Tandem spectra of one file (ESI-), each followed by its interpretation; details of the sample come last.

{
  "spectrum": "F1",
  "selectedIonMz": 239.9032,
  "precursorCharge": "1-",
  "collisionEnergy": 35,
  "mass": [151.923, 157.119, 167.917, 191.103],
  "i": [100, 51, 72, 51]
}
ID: Tentative composition C6HCl3NO3-. This scan alone may not settle the call. Some main peaks are unassigned, so the spectrum may be mixed. Retention 495 s.

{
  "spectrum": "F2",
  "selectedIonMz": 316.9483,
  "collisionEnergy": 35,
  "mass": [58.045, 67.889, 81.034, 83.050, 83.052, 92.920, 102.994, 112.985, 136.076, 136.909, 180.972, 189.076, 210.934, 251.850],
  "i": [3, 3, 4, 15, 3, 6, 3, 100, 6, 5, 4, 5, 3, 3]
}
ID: Likely inorganic or metal-containing ion. This scan alone may not settle the call. Confidence 0.78. Retention 495 s.

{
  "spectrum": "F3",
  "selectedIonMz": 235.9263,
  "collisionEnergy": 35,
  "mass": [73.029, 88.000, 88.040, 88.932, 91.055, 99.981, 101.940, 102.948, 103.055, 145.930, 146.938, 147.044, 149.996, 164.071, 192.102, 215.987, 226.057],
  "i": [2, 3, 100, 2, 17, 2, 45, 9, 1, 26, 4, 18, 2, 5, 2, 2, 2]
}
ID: Likely inorganic or metal-containing ion. Confidence 0.80. The spectrum may be mixed. Retention 496 s.

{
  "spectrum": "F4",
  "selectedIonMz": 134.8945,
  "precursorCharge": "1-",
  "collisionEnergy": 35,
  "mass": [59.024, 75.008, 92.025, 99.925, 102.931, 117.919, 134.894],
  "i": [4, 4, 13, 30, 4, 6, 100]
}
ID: Likely inorganic or metal-containing ion. Confidence 0.80. Retention 496 s.

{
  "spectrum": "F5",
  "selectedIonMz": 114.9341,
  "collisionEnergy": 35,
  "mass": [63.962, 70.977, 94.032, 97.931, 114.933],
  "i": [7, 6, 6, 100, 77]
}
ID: Likely inorganic or metal-containing ion. Confidence 0.65. Retention 496 s.

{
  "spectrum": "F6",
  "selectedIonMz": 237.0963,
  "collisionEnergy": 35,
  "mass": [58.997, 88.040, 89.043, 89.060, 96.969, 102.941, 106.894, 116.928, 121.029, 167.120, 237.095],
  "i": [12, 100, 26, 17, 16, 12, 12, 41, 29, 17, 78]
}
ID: Likely formula C12H15NO4 ([M-H]-, ion C12H14NO4-). What was isolated is the M+1 isotope of that ion. Confidence 0.77. Retention 496 s.

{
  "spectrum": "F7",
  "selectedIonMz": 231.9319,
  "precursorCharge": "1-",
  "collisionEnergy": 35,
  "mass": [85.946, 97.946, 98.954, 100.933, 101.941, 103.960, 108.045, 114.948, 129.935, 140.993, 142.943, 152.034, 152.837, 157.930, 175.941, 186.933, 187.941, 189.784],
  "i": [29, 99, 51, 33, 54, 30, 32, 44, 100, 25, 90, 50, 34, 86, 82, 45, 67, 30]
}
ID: Likely inorganic or metal-containing ion. Confidence 0.80. Retention 497 s.

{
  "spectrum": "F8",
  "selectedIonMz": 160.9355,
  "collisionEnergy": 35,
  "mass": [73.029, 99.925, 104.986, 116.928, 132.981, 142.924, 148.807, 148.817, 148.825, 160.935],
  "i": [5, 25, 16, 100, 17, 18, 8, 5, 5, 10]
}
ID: Likely inorganic or metal-containing ion. Confidence 0.80. Retention 497 s.

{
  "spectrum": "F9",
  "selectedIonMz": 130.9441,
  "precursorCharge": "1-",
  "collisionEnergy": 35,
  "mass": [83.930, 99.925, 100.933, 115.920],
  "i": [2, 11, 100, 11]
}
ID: Likely inorganic or metal-containing ion. Confidence 0.80. Retention 497 s.

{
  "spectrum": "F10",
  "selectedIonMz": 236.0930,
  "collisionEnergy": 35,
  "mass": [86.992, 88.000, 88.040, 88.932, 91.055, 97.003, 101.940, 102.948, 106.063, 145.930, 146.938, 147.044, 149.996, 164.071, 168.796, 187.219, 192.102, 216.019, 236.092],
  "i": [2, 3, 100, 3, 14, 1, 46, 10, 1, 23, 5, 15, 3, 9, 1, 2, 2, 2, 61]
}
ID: Likely formula C12H15NO4 ([M-H]-, ion C12H14NO4-). This scan alone may not settle the call. Confidence 0.89. Retention 497 s.
Chance of each structure for C12H15NO4 [M-H]-: 1-carboxyethylphenylalanine, CC(NC(Cc1ccccc1)C(=O)O)C(=O)O: 0.09; 2-[(2-methoxyacetyl)amino]-3-phenylpropanoic acid, COCC(=O)NC(Cc1ccccc1)C(=O)O: 0.08; N-lactoyl-phenylalanine, CC(O)C(=O)NC(Cc1ccccc1)C(=O)O: 0.07; other: 0.76

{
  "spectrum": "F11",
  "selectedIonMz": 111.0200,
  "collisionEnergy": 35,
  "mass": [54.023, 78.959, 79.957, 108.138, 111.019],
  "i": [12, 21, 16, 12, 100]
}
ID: Tentative composition C4H3N2O2-. Retention 498 s.

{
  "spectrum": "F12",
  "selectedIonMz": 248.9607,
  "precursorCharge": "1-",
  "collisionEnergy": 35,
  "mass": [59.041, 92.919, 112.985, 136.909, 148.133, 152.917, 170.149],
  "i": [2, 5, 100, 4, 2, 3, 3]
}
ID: Likely inorganic or metal-containing ion. This scan alone may not settle the call. Confidence 0.78. Retention 498 s.

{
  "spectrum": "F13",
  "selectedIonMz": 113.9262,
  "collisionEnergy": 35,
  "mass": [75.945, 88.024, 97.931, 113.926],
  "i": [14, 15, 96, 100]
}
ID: Likely inorganic or metal-containing ion. This scan alone may not settle the call. Confidence 0.78. Retention 498 s.

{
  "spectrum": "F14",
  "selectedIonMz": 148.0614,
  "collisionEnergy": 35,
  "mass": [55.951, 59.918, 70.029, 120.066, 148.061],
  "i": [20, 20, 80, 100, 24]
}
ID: Peaks explained: 120.066 C4H10NO3-, 70.029 C3H4NO-. Tentative composition C5H10NO4-. Confidence 0.88. Retention 498 s.

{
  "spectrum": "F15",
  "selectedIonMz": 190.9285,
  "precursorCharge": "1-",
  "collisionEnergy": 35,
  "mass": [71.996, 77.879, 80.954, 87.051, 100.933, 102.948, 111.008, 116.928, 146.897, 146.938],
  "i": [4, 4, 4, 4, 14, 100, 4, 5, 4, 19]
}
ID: Likely inorganic or metal-containing ion. Confidence 0.80. Retention 498 s.

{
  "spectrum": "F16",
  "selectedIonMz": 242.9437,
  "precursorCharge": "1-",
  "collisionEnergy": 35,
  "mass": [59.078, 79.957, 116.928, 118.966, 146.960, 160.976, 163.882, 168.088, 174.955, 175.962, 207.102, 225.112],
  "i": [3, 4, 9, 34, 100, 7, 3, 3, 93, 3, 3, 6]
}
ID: Likely inorganic or metal-containing ion. This scan alone may not settle the call. Confidence 0.78. Retention 498 s.

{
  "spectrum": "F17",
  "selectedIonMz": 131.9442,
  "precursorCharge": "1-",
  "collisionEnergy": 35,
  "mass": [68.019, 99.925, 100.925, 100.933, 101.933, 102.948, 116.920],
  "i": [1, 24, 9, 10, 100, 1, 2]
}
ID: Likely inorganic or metal-containing ion. Confidence 0.80. Retention 498 s.

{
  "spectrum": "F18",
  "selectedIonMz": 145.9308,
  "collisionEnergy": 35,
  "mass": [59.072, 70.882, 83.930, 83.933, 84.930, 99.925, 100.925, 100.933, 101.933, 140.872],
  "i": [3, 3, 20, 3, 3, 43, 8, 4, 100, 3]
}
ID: Likely inorganic or metal-containing ion. Confidence 0.80. Retention 498 s.

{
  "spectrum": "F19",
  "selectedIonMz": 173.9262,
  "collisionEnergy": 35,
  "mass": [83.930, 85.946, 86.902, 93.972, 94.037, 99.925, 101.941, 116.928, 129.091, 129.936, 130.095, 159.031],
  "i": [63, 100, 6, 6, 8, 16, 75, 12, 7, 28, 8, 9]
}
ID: Likely inorganic or metal-containing ion. Confidence 0.80. Retention 498 s.

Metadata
Sample origin: Homo sapiens
Instrument: Thermo Fusion Tribrid Orbitrap
Study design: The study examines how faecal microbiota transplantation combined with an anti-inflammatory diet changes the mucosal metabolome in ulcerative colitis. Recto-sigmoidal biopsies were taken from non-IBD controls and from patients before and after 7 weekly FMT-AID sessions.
Sample: clinical group: ulcerative colitis; treatment: after FMT-AID; material: colon biopsy; factor: Post-FMT; sample source: Biopsy
Project: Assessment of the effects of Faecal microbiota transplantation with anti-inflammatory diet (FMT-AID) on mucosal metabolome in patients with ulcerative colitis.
